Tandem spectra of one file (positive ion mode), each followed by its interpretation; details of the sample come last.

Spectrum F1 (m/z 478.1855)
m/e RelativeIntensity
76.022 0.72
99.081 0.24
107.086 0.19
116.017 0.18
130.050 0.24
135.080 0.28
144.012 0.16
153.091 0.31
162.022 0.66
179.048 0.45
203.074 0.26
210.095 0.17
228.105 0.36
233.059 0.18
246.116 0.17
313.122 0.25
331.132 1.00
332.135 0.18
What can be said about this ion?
Likely formula C19H31N3O9S ([M+H]+, ion C19H32N3O9S+). Likely class: Carboxylic acids and derivatives. It comes off at 2.9 min.
Ranked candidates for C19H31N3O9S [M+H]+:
CCCCCC(=O)C(CC(=O)O)SCC(NC(=O)CCC(N)C(=O)O)C(=O)NCC(=O)O (in silico): 0.05
NC(CCC(=O)NC(CSC1CC(=O)OC1CCCCCO)C(=O)NCC(=O)O)C(=O)O (in silico): 0.04
CCCCCC(=O)CC(SCC(NC(=O)CCC(N)C(=O)O)C(=O)NCC(=O)O)C(=O)O (in silico): 0.03
something else: 0.88

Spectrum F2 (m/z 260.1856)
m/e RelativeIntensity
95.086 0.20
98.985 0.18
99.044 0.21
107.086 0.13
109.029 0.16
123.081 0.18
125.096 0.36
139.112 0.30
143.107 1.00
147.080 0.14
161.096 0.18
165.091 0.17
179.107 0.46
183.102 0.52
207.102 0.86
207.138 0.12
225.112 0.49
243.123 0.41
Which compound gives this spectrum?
Fragment formulas: 183.102 C10H15O3+, 179.107 C11H15O2+, 143.107 C8H15O2+, 139.112 C9H15O+, 125.096 C8H13O+, 99.044 C5H7O2+. Likely formula C13H22O4 ([M+NH4]+, ion C13H26NO4+). It comes off at 2.8 min.

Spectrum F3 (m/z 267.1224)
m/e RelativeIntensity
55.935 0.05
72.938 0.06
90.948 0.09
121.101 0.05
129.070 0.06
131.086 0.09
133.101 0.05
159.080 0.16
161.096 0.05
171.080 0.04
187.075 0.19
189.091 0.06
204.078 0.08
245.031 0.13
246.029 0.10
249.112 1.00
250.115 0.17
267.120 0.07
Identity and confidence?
Assigned ions: 249.112 C14H17O4+, 187.075 C12H11O2+. Likely formula C14H18O5 ([M+H]+, ion C14H19O5+). It comes off at 2.7 min.

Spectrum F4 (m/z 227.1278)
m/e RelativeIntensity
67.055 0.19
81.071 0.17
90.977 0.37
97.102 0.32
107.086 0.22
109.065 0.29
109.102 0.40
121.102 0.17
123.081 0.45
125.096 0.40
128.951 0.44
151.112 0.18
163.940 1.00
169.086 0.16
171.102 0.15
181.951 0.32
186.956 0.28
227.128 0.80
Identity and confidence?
Fragment formulas: 125.096 C8H13O+, 123.081 C8H11O+, 109.102 C8H13+, 109.065 C7H9O+, 107.086 C8H11+, 97.102 C7H13+. Ion formula C12H19O4+; adduct and structure open. It comes off at 2.9 min.

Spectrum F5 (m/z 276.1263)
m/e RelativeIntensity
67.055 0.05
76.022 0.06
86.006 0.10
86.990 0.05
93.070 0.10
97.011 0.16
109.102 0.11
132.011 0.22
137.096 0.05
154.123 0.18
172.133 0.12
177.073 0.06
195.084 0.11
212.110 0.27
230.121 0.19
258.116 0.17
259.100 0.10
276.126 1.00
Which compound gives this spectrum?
Tentatively 2-(7-carboxyheptyl)-1,3-thiazolidine-4-carboxylic acid, O=C(O)CCCCCCCC1NC(C(=O)O)CS1 (C12H21NO4S, [M+H]+). Likely class: Carboxylic acids and derivatives. It comes off at 2.7 min.
Ranked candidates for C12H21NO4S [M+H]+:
2-(7-carboxyheptyl)-1,3-thiazolidine-4-carboxylic acid, O=C(O)CCCCCCCC1NC(C(=O)O)CS1: 0.68
something else: 0.32

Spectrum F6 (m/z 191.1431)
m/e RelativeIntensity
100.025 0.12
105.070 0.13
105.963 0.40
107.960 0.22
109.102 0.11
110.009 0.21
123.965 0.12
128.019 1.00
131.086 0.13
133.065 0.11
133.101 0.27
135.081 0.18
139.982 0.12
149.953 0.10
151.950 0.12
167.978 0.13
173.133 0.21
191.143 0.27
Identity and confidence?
Ion formula C13H19O+; adduct and structure open. Some main peaks are unassigned, so the spectrum may be mixed. It comes off at 2.9 min.

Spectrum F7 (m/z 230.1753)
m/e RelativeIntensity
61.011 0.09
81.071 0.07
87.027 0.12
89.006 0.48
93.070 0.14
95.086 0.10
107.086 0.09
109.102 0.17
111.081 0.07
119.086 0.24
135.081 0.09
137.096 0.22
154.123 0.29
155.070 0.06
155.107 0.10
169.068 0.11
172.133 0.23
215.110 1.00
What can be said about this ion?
Ion formula C12H24NO3+; adduct and structure open. Some main peaks are unassigned, so the spectrum may be mixed. It comes off at 2.6 min.

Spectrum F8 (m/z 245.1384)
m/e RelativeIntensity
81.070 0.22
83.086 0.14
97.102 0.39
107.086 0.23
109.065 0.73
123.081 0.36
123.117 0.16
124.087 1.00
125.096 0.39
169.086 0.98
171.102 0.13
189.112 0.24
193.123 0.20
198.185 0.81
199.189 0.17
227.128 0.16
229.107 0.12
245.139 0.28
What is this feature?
Ion formula probably C12H21O5+. It comes off at 3.0 min.

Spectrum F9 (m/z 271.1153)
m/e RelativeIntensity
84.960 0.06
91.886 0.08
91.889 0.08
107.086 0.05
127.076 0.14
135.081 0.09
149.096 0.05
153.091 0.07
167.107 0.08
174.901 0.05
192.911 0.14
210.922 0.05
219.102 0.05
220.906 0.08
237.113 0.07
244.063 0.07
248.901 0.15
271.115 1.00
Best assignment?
Ion formula C11H20NaO6+; adduct and structure open. Another ion of the same compound would help confirm this. It comes off at 2.6 min.

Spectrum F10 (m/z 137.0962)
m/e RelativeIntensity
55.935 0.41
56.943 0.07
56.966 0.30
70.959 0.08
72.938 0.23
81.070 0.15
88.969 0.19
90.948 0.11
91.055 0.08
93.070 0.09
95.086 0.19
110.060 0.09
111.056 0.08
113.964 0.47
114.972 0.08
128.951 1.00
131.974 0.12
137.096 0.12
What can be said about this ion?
Likely formula C9H12O ([M+H]+, ion C9H13O+). Some main peaks are unassigned, so the spectrum may be mixed. It comes off at 2.9 min.

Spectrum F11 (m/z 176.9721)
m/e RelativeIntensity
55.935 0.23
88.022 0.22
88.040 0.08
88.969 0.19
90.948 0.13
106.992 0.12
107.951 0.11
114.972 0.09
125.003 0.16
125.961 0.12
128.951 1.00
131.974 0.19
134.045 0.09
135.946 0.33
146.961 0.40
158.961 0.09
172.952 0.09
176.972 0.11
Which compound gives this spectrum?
Likely inorganic or metal-containing ion. It comes off at 2.8 min.

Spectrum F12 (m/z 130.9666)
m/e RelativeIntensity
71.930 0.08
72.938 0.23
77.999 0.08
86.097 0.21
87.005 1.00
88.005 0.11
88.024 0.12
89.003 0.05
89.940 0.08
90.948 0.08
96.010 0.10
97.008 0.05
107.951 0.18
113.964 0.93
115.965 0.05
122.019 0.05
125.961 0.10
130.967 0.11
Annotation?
Probably not a sample metabolite as such: iron adduct ion, FeC2H5NO2+. This scan alone may not settle the call. It comes off at 2.6 min.

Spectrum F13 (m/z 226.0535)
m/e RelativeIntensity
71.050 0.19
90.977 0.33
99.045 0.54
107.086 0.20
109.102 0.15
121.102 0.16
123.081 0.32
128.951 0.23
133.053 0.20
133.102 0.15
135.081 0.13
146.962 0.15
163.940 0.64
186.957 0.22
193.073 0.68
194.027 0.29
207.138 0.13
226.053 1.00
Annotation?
Losses from the precursor: CH4O to 194.027. Small ions: 123.081 C8H11O+, 107.086 C8H11+, 99.045 C5H7O2+. It comes off at 2.6 min.

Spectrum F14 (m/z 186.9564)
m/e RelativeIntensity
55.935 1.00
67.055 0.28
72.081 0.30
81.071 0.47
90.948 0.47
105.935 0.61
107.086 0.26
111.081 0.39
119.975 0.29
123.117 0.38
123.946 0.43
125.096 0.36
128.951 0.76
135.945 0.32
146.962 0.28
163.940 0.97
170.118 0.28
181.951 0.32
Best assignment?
Likely inorganic or metal-containing ion. It comes off at 2.9 min.

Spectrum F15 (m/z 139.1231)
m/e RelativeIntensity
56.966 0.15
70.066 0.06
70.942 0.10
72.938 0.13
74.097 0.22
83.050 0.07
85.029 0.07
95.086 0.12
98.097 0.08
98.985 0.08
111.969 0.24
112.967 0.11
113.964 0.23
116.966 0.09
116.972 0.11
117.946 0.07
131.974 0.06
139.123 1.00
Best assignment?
Ion formula probably C8H15N2+. The call may need more than this one scan. It comes off at 2.8 min.

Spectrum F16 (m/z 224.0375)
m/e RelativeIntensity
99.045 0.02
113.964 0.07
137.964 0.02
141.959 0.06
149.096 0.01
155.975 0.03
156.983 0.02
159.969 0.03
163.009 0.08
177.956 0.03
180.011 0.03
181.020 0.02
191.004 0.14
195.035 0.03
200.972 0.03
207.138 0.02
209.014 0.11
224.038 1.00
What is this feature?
Likely formula C10H9NO3S ([M+H]+, ion C10H10NO3S+). It comes off at 2.7 min.

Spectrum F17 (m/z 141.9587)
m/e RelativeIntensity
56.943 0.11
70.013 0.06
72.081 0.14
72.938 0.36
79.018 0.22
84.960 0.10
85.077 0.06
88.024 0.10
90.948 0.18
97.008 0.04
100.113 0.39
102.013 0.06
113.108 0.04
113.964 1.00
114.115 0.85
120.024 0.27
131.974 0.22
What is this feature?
Probably not a sample metabolite as such: iron adduct ion, FeC3H4NO2+. This scan alone may not settle the call. It comes off at 2.8 min.

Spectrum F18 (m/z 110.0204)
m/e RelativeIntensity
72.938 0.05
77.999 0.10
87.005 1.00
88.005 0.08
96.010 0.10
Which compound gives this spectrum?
Probably not a sample metabolite as such: magnesium adduct ion, MgC2H4N3O+. This scan alone may not settle the call. It comes off at 2.9 min.

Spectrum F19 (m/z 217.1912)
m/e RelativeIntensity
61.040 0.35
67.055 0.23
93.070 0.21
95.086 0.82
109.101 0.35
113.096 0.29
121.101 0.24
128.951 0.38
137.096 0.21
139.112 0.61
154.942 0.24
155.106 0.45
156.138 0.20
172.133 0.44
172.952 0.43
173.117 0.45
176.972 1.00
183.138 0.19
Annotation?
Ion formula probably C11H25N2O2+. Another ion of the same compound would help confirm this. It comes off at 2.9 min.

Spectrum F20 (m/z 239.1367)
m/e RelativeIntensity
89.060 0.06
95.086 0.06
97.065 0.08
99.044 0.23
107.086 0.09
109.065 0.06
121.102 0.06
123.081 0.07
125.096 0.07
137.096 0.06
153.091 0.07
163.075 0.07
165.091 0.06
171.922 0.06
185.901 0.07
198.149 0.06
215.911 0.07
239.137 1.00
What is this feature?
Ion formula probably C10H20N2NaO3+. Another ion of the same compound would help confirm this. It comes off at 2.7 min.

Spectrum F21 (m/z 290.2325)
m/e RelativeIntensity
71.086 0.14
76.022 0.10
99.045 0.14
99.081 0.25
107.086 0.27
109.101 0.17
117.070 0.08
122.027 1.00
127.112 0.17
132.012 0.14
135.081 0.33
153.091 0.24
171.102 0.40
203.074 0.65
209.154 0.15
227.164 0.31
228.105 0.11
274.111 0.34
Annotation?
Fragment formulas: 227.164 C13H23O3+, 135.081 C9H11O+, 107.086 C8H11+, 99.081 C6H11O+. Likely formula C15H28O4 ([M+NH4]+, ion C15H32NO4+). Some main peaks are unassigned, so the spectrum may be mixed. It comes off at 2.8 min.

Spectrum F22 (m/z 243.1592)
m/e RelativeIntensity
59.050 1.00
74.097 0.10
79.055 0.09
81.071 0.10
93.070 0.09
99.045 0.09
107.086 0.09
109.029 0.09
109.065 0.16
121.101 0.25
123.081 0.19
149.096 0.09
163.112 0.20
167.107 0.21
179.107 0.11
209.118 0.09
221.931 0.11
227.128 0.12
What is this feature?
Fragments: 167.107 C10H15O2+, 163.112 C11H15O+, 123.081 C8H11O+, 121.101 C9H13+, 109.065 C7H9O+, 59.050 C3H7O+. Likely formula C13H22O4 ([M+H]+, ion C13H23O4+). It comes off at 2.7 min.

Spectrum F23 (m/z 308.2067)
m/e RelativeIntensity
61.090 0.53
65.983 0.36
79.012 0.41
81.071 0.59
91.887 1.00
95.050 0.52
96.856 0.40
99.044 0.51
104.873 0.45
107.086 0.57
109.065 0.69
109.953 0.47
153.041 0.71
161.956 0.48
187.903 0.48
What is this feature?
Ion formula probably C14H30NO6+. This scan alone may not settle the call. It comes off at 2.9 min.

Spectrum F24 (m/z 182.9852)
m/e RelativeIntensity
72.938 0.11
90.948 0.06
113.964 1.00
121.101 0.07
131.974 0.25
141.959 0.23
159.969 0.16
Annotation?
Likely inorganic or metal-containing ion. It comes off at 2.9 min.

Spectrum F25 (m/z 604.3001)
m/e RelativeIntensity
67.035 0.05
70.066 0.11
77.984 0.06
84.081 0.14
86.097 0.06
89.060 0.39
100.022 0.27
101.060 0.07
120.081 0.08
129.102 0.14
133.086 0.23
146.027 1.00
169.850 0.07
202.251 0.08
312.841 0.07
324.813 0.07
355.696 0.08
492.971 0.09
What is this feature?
Small ions: 133.086 C6H13O3+, 89.060 C4H9O2+, 84.081 C5H10N+. Possible markers: 133.086 (polyethylene glycol unit), 89.060 (polyethylene glycol unit). It comes off at 2.6 min.

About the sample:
Organism: Homo sapiens
Instrument: Q Exactive
Study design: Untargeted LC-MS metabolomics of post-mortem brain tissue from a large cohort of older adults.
Sample: material: brain tissue
Dataset: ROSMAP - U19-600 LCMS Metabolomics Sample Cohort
Keywords: brain
